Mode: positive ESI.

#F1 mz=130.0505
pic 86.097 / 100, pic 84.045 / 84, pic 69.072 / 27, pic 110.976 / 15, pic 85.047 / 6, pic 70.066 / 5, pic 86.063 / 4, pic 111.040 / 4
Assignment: The ion is C5H8NO3+. Some main peaks are unassigned, so the spectrum may be mixed. tR 21 s.

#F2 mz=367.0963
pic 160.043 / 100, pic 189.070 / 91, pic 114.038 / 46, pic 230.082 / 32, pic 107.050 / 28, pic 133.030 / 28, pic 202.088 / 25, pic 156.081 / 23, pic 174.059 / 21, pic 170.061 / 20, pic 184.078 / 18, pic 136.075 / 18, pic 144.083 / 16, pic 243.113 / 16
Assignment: Likely formula C16H18N2O6S ([M+H]+, ion C16H19N2O6S+). Confidence 0.89. tR 32 s.
Fragment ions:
- 243.113 C14H15N2O2+ (C2H4O4S lost)
- 230.082 C13H12NO3+ (C3H7NO3S lost)
- 202.088 C12H12NO2+ (C4H7NO4S lost)
- 174.059 C7H12NO2S+ (C9H7NO4 lost)
- 170.061 C11H8NO+ (C5H11NO5S lost)
- 160.043 C6H10NO2S+
- 156.081 C11H10N+
- 136.075 C8H10NO+
- 133.030 C8H5O2+
- 114.038 C5H8NS+
- 107.050 C7H7O+

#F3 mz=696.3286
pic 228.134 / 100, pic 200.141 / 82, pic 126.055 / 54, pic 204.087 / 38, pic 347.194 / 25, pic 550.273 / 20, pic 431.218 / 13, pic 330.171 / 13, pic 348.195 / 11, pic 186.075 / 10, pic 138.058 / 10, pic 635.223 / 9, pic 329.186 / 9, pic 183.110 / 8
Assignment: Likely formula C28H49N5O15 ([M+H]+, ion C28H50N5O15+). Confidence 0.79. tR 60 s.
Fragment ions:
- 431.218 C20H33NO9+•
- 347.194 C14H27N4O6+
- 228.134 C10H18N3O3+
- 204.087 C8H14NO5+
- 200.141 C9H18N3O2+
- 183.110 C4H15N4O4+
- 126.055 C6H8NO2+
Possible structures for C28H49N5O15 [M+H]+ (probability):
- 12% CC(=O)NC1C(NC(=O)CC(N)C(=O)NC(CC(C)C)C(=O)NC(C(=O)O)C(C)OC2OC(C)C(O)C(O)C2O)OC(CO)C(O)C1O (in silico)
- 88% something else

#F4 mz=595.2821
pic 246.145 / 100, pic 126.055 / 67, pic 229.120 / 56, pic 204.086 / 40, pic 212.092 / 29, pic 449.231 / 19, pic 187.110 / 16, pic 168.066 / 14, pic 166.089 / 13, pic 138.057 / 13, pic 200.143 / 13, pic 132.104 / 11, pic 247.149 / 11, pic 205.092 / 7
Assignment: Likely formula C24H42N4O13 ([M+H]+, ion C24H43N4O13+). Confidence 0.86. tR 63 s.
Fragment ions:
- 449.231 C23H33N2O7+ (CH10N2O6 lost)
- 246.145 C10H20N3O4+
- 229.120 C10H17N2O4+
- 212.092 C10H14NO4+
- 168.066 C8H10NO3+
- 126.055 C6H8NO2+

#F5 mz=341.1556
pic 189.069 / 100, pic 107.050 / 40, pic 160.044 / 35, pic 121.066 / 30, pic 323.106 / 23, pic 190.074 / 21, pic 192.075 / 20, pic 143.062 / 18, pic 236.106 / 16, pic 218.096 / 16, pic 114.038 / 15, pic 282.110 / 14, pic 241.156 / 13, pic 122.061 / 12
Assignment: Fragments with one fitting formula: 122.061 C7H8NO+, 121.066 C8H9O+, 107.050 C7H7O+. tR 70 s.

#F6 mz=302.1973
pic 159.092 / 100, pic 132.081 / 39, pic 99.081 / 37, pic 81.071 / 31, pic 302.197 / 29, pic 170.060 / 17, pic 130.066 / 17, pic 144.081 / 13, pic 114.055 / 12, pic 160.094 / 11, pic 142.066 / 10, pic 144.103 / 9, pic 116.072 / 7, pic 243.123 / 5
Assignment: Ion formula probably C15H28NO5+. A better scan would help confirm this. Confidence 0.83. tR 178 s.
Fragment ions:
- 302.197 C15H28NO5+ precursor
- 243.123 C12H19O5+ (C3H9N lost)
- 144.103 C7H14NO2+ (C8H14O3 lost)
- 144.081 C10H10N+ (C5H18O5 lost)
- 142.066 C10H8N+ (C5H20O5 lost)
- 132.081 C9H10N+ (C6H18O5 lost)
- 130.066 C9H8N+ (C6H20O5 lost)
- 116.072 C5H10NO2+ (C10H18O3 lost)
- 114.055 C5H8NO2+ (C10H20O3 lost)
- 99.081 C6H11O+
- 81.071 C6H9+

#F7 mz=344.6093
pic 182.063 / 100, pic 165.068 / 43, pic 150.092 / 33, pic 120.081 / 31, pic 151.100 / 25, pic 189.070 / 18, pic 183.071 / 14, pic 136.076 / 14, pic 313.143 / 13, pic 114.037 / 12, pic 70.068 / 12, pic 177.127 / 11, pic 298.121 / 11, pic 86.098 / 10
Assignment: Fragments with one fitting formula: 120.081 C8H10N+, 86.098 C5H12N+. tR 190 s.

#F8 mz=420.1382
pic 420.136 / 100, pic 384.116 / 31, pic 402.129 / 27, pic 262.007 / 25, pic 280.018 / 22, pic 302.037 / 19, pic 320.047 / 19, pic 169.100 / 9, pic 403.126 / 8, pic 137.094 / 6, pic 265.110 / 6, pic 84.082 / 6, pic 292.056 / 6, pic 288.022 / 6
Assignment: Precursor loses H2O to 402.129, 2 H2O to 384.116. Fragments with one fitting formula: 84.082 C5H10N+. tR 198 s.

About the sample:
Organism or sample type: Acinonyx jubatus
Mass spectrometer: maXis
Preparation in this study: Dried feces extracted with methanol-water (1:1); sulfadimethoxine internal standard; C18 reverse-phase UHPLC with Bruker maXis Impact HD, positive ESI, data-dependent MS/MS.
Treatment: original diet (Special Beef)
Material: feces
Method: C18 positive ESI maXis
Health: healthy
Study: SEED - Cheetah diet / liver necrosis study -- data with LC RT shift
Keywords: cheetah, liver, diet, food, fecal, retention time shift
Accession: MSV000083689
